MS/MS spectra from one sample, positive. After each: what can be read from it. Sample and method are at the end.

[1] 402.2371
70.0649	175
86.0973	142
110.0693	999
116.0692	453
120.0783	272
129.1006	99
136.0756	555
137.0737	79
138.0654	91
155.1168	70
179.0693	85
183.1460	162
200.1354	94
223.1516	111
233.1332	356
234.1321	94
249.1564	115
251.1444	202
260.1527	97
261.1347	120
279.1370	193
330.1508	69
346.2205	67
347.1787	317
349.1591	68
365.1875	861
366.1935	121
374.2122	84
Fragments with one fitting formula: 136.0756 C8H10NO+, 70.0649 C4H8N+. Commonly read as 136.0756 (tyrosine immonium), 70.0649 (proline immonium), though other structures fit. Retention time: 3.8 min.

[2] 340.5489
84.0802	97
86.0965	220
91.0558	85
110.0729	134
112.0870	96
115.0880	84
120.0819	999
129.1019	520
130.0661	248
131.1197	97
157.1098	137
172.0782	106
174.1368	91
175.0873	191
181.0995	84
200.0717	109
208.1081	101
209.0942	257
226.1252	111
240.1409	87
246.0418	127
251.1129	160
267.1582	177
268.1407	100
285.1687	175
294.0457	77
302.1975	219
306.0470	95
Fragments with one fitting formula: 112.0870 C5H10N3+, 86.0965 C5H12N+. Commonly read as 86.0965 (leucine or isoleucine immonium), though other structures fit. Retention time: 2.6 min.

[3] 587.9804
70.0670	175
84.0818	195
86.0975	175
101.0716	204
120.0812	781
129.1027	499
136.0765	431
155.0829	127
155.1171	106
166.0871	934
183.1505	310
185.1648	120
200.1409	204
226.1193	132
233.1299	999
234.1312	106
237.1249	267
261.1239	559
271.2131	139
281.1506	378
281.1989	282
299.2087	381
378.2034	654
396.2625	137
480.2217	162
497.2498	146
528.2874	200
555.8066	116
No annotation. Retention time: 3.5 min.

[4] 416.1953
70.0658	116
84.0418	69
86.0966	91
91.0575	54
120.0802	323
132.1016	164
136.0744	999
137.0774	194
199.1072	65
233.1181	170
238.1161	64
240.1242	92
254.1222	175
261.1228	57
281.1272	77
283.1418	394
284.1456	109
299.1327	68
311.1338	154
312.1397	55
Fragments with one fitting formula: 132.1016 C6H14NO2+, 86.0966 C5H12N+. Retention time: 3.9 min.

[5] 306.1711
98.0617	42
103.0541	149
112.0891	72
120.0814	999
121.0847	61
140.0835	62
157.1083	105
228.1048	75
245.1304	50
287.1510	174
Fragments with one fitting formula: 157.1083 C6H13N4O+, 103.0541 C8H7+. Retention time: 3.1 min.

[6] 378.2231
70.0663	88
72.0814	76	C4H10N+
84.0448	81	C4H6NO+
84.0814	332	C5H10N+
86.0989	87
110.0713	543	C5H8N3+
115.0867	62	C5H11N2O+
120.0821	141
129.1019	999
130.0519	69
130.0873	95	C6H12NO2+
136.0771	125
141.1061	92
156.0775	139	C6H10N3O2+
157.0985	174
169.0971	101	C8H13N2O2+
181.1097	59
185.0926	60	C8H13N2O3+ loss of C8H19NO4
186.1248	100	C8H16N3O2+ loss of C8H16O5
199.1103	182	C12H13N3+•
201.0864	76	C8H13N2O4+ loss of C8H19NO3
226.1222	71
231.1242	125
232.1231	77
266.1616	100
282.1461	69
284.1726	188	C14H24N2O4+•
297.1953	64
Tentative composition C16H32N3O7+. This ion alone may not settle the call. Retention time: 2.7 min.

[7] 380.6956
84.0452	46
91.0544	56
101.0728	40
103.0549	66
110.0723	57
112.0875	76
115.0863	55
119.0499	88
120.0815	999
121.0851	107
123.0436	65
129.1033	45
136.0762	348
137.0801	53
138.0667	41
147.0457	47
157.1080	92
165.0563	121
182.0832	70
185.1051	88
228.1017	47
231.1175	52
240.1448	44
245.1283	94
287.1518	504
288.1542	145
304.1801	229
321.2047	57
Fragments with one fitting formula: 136.0762 C8H10NO+, 115.0863 C5H11N2O+, 112.0875 C5H10N3+, 91.0544 C7H7+. Commonly read as 136.0762 (tyrosine immonium), though other structures fit. Retention time: 3.1 min.

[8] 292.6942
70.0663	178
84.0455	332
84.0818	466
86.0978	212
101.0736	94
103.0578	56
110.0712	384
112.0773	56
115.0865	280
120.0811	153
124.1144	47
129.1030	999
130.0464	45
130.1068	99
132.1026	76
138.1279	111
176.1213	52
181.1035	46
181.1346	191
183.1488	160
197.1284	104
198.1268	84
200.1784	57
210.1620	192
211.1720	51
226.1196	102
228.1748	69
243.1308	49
No confident match or formula. Retention time: 2.8 min.

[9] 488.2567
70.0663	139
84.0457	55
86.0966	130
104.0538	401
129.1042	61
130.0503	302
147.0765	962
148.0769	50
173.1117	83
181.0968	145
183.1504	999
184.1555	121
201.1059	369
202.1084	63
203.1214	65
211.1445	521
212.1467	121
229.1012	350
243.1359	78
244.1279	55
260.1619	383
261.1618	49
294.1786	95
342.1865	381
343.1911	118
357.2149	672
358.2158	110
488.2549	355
Fragments with one fitting formula: 147.0765 C5H11N2O3+, 130.0503 C5H8NO3+, 86.0966 C5H12N+. Retention time: 2.5 min.

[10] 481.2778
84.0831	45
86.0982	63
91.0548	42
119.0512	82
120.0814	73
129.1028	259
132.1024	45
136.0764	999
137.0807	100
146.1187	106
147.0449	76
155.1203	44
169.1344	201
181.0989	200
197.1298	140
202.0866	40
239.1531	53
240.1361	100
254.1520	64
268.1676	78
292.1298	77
Not annotated. Retention time: 3.2 min.

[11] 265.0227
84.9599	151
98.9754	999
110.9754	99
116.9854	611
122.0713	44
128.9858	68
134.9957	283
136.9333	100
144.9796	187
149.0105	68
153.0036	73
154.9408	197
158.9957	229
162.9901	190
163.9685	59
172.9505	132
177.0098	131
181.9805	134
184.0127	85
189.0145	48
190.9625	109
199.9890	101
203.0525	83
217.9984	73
Probably not a sample metabolite as such: calcium adduct ion, CaC7H13O8+. Retention time: 0.2 min.

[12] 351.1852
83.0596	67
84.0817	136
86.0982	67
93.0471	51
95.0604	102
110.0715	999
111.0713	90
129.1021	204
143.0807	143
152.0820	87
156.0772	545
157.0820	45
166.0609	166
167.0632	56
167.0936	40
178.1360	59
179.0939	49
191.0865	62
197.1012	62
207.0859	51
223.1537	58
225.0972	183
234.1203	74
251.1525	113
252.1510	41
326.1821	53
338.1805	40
Fragments with one fitting formula: 166.0609 C7H8N3O2+, 156.0772 C6H10N3O2+, 152.0820 C7H10N3O+, 110.0715 C5H8N3+, 95.0604 C5H7N2+. Commonly read as 110.0715 (histidine immonium), though other structures fit. Retention time: 2.1 min.

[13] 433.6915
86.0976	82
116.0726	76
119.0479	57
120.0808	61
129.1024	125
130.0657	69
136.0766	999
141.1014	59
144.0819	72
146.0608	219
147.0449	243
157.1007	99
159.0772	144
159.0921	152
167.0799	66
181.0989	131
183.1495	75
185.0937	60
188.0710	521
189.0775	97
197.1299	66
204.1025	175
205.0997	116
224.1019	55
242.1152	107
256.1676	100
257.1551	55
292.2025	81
Fragments with one fitting formula: 159.0921 C10H11N2+, 130.0657 C9H8N+. Commonly read as 159.0921 (tryptophan immonium), though other structures fit. Retention time: 3.3 min.

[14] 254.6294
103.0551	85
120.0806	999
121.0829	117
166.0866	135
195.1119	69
No annotation. Retention time: 0.8 min.

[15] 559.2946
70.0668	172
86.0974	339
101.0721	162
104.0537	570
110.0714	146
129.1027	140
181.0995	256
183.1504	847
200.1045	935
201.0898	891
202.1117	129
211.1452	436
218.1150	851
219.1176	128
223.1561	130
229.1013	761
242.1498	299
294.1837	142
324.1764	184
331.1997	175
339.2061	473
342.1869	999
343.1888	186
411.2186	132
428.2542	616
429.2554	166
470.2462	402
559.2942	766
Fragments with one fitting formula: 110.0714 C5H8N3+. Retention time: 2.9 min.

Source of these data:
Sample origin: Mus musculus
Instrument: impact
Method: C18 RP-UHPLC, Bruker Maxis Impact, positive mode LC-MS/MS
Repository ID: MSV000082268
